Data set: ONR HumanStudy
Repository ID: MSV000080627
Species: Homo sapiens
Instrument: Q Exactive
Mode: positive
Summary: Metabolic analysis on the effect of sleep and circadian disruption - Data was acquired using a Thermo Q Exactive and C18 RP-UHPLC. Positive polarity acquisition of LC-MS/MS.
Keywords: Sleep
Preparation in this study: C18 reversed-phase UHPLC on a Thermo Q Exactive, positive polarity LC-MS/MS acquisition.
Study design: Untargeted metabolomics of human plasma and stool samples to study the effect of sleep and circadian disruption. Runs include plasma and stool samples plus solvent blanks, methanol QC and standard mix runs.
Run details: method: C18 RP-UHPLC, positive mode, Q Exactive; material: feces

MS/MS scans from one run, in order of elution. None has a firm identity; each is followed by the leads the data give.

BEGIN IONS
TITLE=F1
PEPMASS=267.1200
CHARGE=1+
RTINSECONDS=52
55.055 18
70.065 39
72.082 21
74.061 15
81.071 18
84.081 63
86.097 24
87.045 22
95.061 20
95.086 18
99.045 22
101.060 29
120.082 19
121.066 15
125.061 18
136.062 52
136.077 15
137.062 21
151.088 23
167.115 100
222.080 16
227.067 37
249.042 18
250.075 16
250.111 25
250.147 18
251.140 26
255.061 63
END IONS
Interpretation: Small ions: 99.045 C5H7O2+, 95.086 C7H11+, 87.045 C4H7O2+, 84.081 C5H10N+, 81.071 C6H9+, 74.061 C3H8NO+, 72.082 C4H10N+, 70.065 C4H8N+, 55.055 C4H7+. Often a marker: 84.081 (lysine or pipecolate immonium), 70.065 (proline immonium); isomers are possible. No confident formula. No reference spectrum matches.

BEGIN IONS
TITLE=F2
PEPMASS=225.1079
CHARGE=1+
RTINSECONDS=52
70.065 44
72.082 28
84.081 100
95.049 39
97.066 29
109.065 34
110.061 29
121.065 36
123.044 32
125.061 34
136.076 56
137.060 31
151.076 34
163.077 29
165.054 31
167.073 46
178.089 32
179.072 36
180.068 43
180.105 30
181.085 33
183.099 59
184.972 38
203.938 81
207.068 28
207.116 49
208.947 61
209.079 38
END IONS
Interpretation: Small ions: 97.066 C6H9O+, 72.082 C4H10N+. No confident formula. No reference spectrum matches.

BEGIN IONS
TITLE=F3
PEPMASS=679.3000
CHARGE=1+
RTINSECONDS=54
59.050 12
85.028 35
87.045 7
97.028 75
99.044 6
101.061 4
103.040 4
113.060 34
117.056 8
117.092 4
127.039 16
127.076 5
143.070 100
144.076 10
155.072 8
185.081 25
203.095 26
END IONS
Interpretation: Ion formula probably C27H51O19+. This ion alone may not settle the call. (p = 0.62).
Peak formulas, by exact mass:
185.081 C9H13O4+
143.070 C7H11O3+
127.076 C7H11O2+
127.039 C6H7O3+
113.060 C6H9O2+
103.040 C4H7O3+
99.044 C5H7O2+
97.028 C5H5O2+
87.045 C4H7O2+
85.028 C4H5O2+
59.050 C3H7O+

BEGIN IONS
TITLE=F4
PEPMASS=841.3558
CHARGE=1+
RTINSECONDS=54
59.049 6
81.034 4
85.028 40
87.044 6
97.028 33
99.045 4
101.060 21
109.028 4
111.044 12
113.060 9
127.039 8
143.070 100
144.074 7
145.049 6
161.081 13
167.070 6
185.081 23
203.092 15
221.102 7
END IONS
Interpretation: Small ions: 87.044 C4H7O2+, 85.028 C4H5O2+, 59.049 C3H7O+. No confident formula. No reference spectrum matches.

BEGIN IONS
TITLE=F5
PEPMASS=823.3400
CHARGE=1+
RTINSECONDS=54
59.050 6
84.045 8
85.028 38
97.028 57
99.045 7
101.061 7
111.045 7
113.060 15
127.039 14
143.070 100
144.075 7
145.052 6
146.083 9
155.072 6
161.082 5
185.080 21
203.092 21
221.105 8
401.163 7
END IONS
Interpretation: Small ions: 101.061 C5H9O2+, 99.045 C5H7O2+, 85.028 C4H5O2+, 84.045 C4H6NO+, 59.050 C3H7O+. No confident formula. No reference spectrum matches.

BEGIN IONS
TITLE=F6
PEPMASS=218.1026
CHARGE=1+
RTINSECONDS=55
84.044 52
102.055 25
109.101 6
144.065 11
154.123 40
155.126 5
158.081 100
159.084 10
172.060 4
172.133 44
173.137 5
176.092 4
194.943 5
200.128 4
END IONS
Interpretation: Tentatively 4-acetamido-5-ethoxy-5-oxopentanoic acid, CCOC(=O)C(CCC(=O)O)NC(C)=O (C9H15NO5, [M+H]+). Class: Carboxylic acids and derivatives. (p = 0.60).
Peak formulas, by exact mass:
176.092 C7H14NO4+
172.060 C7H10NO4+
158.081 C7H12NO3+
144.065 C6H10NO3+
109.101 C8H13+
102.055 C4H8NO2+
84.044 C4H6NO+
Possible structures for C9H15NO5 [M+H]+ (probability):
60% 4-acetamido-5-ethoxy-5-oxopentanoic acid, CCOC(=O)C(CCC(=O)O)NC(C)=O
4% 2-(butanoylamino)pentanedioic acid, CCCC(=O)NC(CCC(=O)O)C(=O)O
4% 2-acetamido-5-ethoxy-5-oxopentanoic acid, CCOC(=O)CCC(NC(C)=O)C(=O)O
32% other

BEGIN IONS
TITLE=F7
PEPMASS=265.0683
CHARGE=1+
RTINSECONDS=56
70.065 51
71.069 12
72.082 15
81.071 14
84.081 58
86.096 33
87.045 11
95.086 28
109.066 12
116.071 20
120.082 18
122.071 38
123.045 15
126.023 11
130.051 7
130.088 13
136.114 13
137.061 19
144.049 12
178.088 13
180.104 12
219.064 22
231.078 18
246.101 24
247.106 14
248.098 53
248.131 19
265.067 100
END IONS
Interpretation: Neutral losses: CH2O2 to 219.064. Small ions: 116.071 C5H10NO2+, 109.066 C7H9O+, 95.086 C7H11+, 87.045 C4H7O2+, 86.096 C5H12N+, 84.081 C5H10N+, 81.071 C6H9+, 70.065 C4H8N+. Often a marker: 86.096 (leucine or isoleucine immonium), 84.081 (lysine or pipecolate immonium), 70.065 (proline immonium); isomers are possible. No confident formula. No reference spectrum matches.

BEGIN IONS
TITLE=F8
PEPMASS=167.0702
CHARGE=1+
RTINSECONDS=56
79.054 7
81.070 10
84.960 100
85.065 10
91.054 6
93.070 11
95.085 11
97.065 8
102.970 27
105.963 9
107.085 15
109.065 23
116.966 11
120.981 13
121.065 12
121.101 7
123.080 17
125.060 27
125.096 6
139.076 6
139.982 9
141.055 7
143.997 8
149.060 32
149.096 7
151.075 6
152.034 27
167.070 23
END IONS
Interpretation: Ion C9H11O3+, likely [M+H]+ of C9H10O3; structure open.

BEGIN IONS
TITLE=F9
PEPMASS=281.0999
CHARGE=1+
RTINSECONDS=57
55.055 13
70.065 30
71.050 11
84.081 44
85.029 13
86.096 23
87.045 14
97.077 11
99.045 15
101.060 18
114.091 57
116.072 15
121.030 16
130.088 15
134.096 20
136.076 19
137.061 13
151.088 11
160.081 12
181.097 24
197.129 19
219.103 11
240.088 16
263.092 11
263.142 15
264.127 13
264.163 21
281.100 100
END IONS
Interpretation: Ion formula probably C10H13N6O4+. This spectrum alone may not be enough to confirm it.

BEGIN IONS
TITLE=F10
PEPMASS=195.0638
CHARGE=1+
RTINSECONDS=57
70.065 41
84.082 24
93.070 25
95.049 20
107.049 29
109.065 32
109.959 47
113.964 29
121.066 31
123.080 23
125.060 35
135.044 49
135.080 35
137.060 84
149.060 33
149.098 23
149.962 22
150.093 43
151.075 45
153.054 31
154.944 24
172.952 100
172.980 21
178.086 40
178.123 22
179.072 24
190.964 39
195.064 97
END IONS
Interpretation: Neutral losses: C2H2O to 153.054, C3H2O3 to 109.065. Small ions: 93.070 C7H9+. No confident formula. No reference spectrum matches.

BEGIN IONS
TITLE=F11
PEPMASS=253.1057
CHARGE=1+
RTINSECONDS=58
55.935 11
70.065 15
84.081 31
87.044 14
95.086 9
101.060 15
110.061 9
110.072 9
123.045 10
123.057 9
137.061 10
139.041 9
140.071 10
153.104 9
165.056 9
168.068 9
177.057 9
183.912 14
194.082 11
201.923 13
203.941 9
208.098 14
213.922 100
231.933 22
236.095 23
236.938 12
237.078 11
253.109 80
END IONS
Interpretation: Small ions: 110.061 C6H8NO+, 95.086 C7H11+, 87.044 C4H7O2+, 84.081 C5H10N+, 70.065 C4H8N+. Often a marker: 84.081 (lysine or pipecolate immonium); isomers are possible. No confident formula. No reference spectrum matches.

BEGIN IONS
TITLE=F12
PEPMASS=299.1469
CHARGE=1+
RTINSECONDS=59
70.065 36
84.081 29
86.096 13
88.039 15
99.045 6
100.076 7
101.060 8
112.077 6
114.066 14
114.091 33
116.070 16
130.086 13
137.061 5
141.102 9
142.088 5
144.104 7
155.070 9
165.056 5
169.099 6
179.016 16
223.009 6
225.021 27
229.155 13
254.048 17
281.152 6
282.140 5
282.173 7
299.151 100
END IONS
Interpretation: Small ions: 116.070 C5H10NO2+, 100.076 C5H10NO+, 88.039 C3H6NO2+, 86.096 C5H12N+, 84.081 C5H10N+, 70.065 C4H8N+. Often a marker: 86.096 (leucine or isoleucine immonium), 84.081 (lysine or pipecolate immonium), 70.065 (proline immonium); isomers are possible. No confident formula. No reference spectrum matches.

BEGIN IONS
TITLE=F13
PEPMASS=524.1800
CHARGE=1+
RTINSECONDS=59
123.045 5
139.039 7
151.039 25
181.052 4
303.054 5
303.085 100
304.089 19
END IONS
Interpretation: Ion C24H30NO12+, likely [M+NH4]+ of C24H26O12; structure open. (p = 0.89).
Peak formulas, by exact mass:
303.085 C16H15O6+
151.039 C8H7O3+
139.039 C7H7O3+

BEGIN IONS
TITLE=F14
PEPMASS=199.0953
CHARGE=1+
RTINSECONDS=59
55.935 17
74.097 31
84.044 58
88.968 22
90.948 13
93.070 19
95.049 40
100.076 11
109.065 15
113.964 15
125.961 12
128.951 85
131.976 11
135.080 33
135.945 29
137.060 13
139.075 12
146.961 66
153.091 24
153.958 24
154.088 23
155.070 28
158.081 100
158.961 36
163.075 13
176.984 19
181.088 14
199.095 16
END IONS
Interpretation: Composition C10H15O4+; not identified further. This scan alone may not settle the call. Much of the strong signal is not assigned to this ion.

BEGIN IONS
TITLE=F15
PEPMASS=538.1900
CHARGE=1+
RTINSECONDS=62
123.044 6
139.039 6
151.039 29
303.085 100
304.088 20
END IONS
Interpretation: Tentative formulas, best first: C25H32NO12+ 0.27. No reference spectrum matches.

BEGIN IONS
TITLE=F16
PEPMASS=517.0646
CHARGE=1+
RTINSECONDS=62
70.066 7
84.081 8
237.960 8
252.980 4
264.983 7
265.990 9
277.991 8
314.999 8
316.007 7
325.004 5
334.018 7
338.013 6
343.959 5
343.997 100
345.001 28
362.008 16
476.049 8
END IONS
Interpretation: Small ions: 84.081 C5H10N+, 70.066 C4H8N+. No confident formula. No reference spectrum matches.

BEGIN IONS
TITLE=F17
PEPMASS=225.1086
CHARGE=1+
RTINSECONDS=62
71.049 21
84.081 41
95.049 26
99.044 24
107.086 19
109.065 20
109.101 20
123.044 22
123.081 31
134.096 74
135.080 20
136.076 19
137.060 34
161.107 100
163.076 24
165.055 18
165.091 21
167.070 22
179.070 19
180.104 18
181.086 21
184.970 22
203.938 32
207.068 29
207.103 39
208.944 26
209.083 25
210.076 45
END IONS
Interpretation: Small ions: 109.101 C8H13+. No confident formula. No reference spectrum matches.

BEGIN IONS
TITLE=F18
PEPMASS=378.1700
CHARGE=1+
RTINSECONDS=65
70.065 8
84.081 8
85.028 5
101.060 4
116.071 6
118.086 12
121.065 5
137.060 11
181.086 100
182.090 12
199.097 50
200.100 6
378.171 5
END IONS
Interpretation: Small ions: 118.086 C5H12NO2+, 116.071 C5H10NO2+, 85.028 C4H5O2+, 84.081 C5H10N+, 70.065 C4H8N+. No confident formula. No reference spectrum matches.

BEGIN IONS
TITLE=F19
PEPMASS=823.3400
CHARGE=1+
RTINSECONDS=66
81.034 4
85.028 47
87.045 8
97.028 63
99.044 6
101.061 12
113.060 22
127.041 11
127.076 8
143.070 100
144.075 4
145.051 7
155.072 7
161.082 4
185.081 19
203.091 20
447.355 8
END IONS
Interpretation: Small ions: 127.076 C7H11O2+, 101.061 C5H9O2+, 99.044 C5H7O2+, 87.045 C4H7O2+, 85.028 C4H5O2+. No confident formula. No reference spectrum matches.
